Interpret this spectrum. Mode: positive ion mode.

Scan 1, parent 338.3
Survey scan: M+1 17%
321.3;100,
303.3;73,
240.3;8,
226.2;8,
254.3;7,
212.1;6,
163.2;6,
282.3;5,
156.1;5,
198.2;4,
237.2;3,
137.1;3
The ion is C22H44NO+. This scan alone may not settle the call. Eluted at 2401 s. Collision energy 35.

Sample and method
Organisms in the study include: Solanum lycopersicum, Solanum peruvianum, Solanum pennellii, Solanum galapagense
Acquired on: LTQ-FT (Thermo Fisher Scientific)
Sample metadata: tissue: fruit; cultivar: LA1589; organism: Solanum pimpinellifolium
Title: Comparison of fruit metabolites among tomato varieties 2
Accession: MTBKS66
